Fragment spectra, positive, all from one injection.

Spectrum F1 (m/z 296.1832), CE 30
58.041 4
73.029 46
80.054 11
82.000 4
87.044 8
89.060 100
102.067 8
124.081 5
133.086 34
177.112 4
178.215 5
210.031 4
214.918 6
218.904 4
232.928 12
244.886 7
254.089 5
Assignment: By mass alone: 133.086 C6H13O3+, 89.060 C4H9O2+, 73.029 C3H5O2+. Often a marker: 133.086 (polyethylene glycol unit), 89.060 (polyethylene glycol unit); isomers are possible.

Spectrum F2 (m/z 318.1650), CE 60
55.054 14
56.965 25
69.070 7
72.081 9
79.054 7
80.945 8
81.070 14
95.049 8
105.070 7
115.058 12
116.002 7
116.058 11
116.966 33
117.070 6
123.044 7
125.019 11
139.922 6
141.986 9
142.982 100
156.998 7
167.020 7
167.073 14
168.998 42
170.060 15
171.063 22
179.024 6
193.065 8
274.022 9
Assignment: By mass alone: 81.070 C6H9+, 72.081 C4H10N+, 55.054 C4H7+.

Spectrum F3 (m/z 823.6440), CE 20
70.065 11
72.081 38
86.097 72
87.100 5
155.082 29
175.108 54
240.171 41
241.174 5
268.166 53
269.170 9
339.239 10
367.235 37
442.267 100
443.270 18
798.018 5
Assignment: By mass alone: 155.082 C7H11N2O2+, 86.097 C5H12N+, 72.081 C4H10N+. Often a marker: 86.097 (leucine or isoleucine immonium); isomers are possible.

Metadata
Species named by the depositors: Homo sapiens
Title: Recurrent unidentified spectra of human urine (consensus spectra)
